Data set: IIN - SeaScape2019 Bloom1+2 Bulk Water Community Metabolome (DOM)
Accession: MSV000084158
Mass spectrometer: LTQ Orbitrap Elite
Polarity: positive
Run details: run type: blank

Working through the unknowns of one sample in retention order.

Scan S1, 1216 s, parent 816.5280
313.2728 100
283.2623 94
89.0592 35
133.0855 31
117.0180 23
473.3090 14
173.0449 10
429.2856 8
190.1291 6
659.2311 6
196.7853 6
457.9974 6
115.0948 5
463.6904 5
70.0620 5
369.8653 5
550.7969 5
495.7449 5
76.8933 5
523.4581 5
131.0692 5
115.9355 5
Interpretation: By mass alone: 133.0855 C6H13O3+, 117.0180 C4H5O4+, 89.0592 C4H9O2+.

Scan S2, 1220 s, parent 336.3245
319.2986 100 C22H39O+ (NH3 lost)
336.3252 63 precursor
301.2879 61 C22H37+ (H2O + NH3 lost)
95.0850 26 C7H11+
109.1005 22 C8H13+
81.0695 18 C6H9+
97.1004 17 C7H13+
123.1164 16 C9H15+
135.1166 13 C10H15+
149.1325 13 C11H17+
121.1005 13 C9H13+
83.0852 12 C6H11+
111.1165 12 C8H15+
128.1067 12 C7H14NO+
147.1162 12 C11H15+
133.1011 11 C10H13+
137.1324 9 C10H17+
175.1481 9 C13H19+
114.0909 9 C6H12NO+
189.1640 9
69.0697 9 C5H9+
221.2262 8 C16H29+
Interpretation: Tentatively the lipid FA 22:2 amide (C22H41NO, [M+H]+). (p = 0.79)

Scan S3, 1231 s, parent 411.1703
327.0770 100 C18H16O4P+ (C6H12 lost)
369.1239 77 C21H22O4P+ (C3H6 lost)
353.1717 30
80.9474 8
411.1755 5 precursor
142.9386 5
172.9978 2
168.9908 2
290.1316 2
112.0601 2
120.0486 2
211.1950 2
310.8585 2
133.0166 2
Interpretation: Likely Bis(2-isopropylphenyl) phenyl phosphate, CC(C)c1ccccc1OP(=O)(Oc1ccccc1)Oc1ccccc1C(C)C or a close isomer (C24H27O4P, [M+H]+). (p = 0.77).
Ranked candidates for C24H27O4P [M+H]+: Bis(2-isopropylphenyl) phenyl phosphate, CC(C)c1ccccc1OP(=O)(Oc1ccccc1)Oc1ccccc1C(C)C, p=0.36 | [3,4-di(propan-2-yl)phenyl] diphenyl phosphate, CC(C)c1ccc(OP(=O)(Oc2ccccc2)Oc2ccccc2)cc1C(C)C, p=0.12 | [2,3-di(propan-2-yl)phenyl] diphenyl phosphate, CC(C)c1cccc(OP(=O)(Oc2ccccc2)Oc2ccccc2)c1C(C)C, p=0.07 | CC(C)c1ccc(OP(=O)(Oc2ccccc2)Oc2ccccc2C(C)C)cc1, p=0.07 | CC(C)c1ccc(-c2ccc(OP(=O)(O)Oc3ccccc3)cc2)cc1C(C)C, p=0.06 | other, p=0.32

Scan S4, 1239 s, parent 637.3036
581.2415 100 C29H43O8P2+ (C4H8 lost)
525.1790 73 C25H35O8P2+
393.0855 52 C15H23O8P2+
337.0230 33 C11H15O8P2+
469.1167 14 C21H27O8P2+
147.1167 5 C11H15+
239.0462 5 C11H12O4P+
295.1089 5 C15H20O4P+
637.3027 4 precursor
189.1637 3
57.0695 2
83.0488 2
351.1729 1
283.1078 1
449.1488 1
413.0563 1
Interpretation: [M+H]+ of C33H50O8P2; best candidate, uncertain: CC(C)(C)c1ccc(OP2(=O)OCC3(CO2)COP(=O)(Oc2ccc(C(C)(C)C)cc2C(C)(C)C)OC3)c(C(C)(C)C)c1. Likely class: Organic phosphoric acids and derivatives. (p = 0.65).
Ranked candidates for C33H50O8P2 [M+H]+: CC(C)(C)c1ccc(OP2(=O)OCC3(CO2)COP(=O)(Oc2ccc(C(C)(C)C)cc2C(C)(C)C)OC3)c(C(C)(C)C)c1, p=0.65 | other, p=0.35

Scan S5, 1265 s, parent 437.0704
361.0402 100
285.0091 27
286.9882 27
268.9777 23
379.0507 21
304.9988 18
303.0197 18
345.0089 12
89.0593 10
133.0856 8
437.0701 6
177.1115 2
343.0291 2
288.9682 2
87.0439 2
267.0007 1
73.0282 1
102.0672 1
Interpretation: By mass alone: 133.0856 C6H13O3+, 89.0593 C4H9O2+.

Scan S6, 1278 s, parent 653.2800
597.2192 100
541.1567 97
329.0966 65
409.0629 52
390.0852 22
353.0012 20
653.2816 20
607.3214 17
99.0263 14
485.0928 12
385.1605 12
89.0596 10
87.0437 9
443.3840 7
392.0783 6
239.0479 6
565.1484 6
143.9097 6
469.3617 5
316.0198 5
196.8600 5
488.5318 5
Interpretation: Losses from the precursor: C4H8 to 597.2192. By mass alone: 89.0596 C4H9O2+, 87.0437 C4H7O2+. Tentative formulas, best first: C36H42N2NaO8+ (74% of fragment height).

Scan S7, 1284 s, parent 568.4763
89.0594 100
133.0855 66
177.1123 27
71.0857 23 C5H11+
145.1228 21 C8H17O2+
85.1013 16 C6H13+
107.0702 14 C4H11O3+
57.0703 14 C4H9+
117.0912 13 C6H13O2+
101.0964 12 C6H13O+
550.5256 10
73.0937 9
83.0855 9 C6H11+
312.1701 7
111.1496 7
324.3245 7
81.8746 7
57.0476 6
236.1105 6
83.8976 6
244.2227 6
Interpretation: Tentatively CCCCCCCCCCCCCCCCOCCOCCOCCOCCOCCOCCOCCO or a related isomer (C30H62O8, [M+NH4]+). Likely class: Organooxygen compounds. (p = 0.61).
Ranked candidates for C30H62O8 [M+NH4]+: CCCCCCCCCCCCCCCCOCCOCCOCCOCCOCCOCCOCCO, p=0.61 | other, p=0.39

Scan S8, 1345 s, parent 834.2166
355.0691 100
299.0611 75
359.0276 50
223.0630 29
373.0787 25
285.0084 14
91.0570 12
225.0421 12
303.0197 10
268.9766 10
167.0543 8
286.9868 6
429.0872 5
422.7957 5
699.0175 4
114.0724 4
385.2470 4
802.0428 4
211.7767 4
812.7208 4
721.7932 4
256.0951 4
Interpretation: Reads as siloxane background ion. (p = 0.95)

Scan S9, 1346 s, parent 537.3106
467.2334 100 C28H36O4P+ (C5H10 lost)
397.1554 91 C23H26O4P+
537.3118 46 precursor
327.0771 34 C18H16O4P+
310.3089 10
300.0624 5
299.0620 5
167.0547 4
71.0856 4 C5H11+
397.1138 3
331.3569 2
211.7604 2
125.1156 2
498.7069 2
128.0129 2
277.2507 2
367.1612 2
Interpretation: Ion C33H46O4P+, likely [M+H]+ of C33H45O4P; structure open. (p = 0.77).
Ranked candidates for C33H45O4P [M+H]+: tris[4-(2-methylbutan-2-yl)phenyl] phosphate, CCC(C)(C)c1ccc(OP(=O)(Oc2ccc(C(C)(C)CC)cc2)Oc2ccc(C(C)(C)CC)cc2)cc1, p=0.49 | tris[2-(2-methylbutan-2-yl)phenyl] phosphate, CCC(C)(C)c1ccccc1OP(=O)(Oc1ccccc1C(C)(C)CC)Oc1ccccc1C(C)(C)CC, p=0.05 | other, p=0.46

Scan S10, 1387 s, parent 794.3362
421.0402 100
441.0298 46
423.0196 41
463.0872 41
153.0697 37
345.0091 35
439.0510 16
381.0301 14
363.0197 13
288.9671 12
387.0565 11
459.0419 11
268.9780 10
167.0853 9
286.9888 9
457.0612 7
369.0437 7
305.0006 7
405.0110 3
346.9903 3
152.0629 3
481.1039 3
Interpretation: By mass alone: 167.0853 C13H11+, 153.0697 C12H9+.

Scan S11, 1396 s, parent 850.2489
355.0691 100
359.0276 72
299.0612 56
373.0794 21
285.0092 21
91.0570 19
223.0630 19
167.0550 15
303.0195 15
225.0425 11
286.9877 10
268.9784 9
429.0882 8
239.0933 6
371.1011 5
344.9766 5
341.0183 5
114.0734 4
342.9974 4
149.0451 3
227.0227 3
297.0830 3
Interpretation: Reads as siloxane background ion. (p = 0.95)

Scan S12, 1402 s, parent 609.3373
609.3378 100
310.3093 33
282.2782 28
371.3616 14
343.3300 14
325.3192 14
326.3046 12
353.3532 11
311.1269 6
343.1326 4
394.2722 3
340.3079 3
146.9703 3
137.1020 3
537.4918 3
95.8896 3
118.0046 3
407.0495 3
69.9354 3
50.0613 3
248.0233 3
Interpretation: Ion formula C34H50NaO8+; adduct and structure open. This ion alone may not settle the call.

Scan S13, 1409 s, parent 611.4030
454.2212 100 C26H32NO6+
580.3609 74 C35H50NO6+ (CH5N lost)
327.0771 43
328.0805 41 C17H14NO6+
453.2190 38
356.0680 16
355.0680 16
239.0935 12 C15H13NO2+•
299.0605 9
167.0550 8 C5H11O6+
300.0614 8
91.0570 7
71.0852 6 C5H11+
240.0953 6
373.0807 6
531.2083 4
419.9963 4
517.5293 4
314.7362 4
449.5490 4
85.1006 4
110.1026 3
Interpretation: Best ion formula, uncertain: C36H55N2O6+. (p = 0.59)

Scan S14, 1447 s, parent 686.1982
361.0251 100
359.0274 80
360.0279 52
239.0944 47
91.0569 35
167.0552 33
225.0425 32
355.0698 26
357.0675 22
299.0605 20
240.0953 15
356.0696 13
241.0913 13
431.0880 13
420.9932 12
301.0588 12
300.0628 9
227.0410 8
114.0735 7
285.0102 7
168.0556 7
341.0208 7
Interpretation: By mass alone: 168.0556 C10H6N3+.

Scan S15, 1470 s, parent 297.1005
122.0710 100 C6H8N3+
297.1011 81 precursor
269.1060 14 C11H17N4O2S+ (CO lost)
167.0923 8 C7H11N4O+
131.0163 4 C5H7O2S+
188.1186 4 C11H14N3+
150.0663 4
205.1445 3
233.0852 3
233.1392 2
279.0909 2
132.8327 2
237.1721 2
155.1442 2
148.0435 2
192.0584 1
140.0817 1
235.0963 1
209.1677 1
109.1322 1
241.1008 1
167.9296 1
Interpretation: Best ion formula, uncertain: C12H17N4O3S+. (p = 0.78)

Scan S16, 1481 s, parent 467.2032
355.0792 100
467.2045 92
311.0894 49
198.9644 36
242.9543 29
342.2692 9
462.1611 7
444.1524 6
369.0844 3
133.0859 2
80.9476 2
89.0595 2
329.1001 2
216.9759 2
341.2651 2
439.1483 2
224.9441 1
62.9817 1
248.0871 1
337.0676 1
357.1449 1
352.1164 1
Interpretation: Tentative formulas, best first: C19H35N2O9S+ (68% of fragment height).

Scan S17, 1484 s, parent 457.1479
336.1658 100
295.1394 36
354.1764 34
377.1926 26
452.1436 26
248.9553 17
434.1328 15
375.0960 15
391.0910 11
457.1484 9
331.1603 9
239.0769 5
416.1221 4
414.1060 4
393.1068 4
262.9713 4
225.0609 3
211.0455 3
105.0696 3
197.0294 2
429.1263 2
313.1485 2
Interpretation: Losses from the precursor: SO3 to 377.1926.

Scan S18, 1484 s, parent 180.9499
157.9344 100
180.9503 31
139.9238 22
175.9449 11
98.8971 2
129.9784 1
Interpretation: Reads as inorganic or metal-containing ion. (p = 0.80)

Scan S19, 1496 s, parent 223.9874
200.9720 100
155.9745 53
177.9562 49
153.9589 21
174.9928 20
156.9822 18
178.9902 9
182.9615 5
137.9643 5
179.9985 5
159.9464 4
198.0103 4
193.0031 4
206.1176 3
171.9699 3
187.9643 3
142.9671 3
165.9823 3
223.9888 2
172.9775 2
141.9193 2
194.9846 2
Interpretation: Reads as inorganic or metal-containing ion. (p = 0.80)

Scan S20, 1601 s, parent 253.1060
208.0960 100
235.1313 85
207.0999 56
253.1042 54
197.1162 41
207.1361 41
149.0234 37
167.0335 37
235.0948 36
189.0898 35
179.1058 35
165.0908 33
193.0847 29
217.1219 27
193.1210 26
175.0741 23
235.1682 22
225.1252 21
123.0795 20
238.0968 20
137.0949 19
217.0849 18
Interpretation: Best ion formula, uncertain: C13H17O5+.
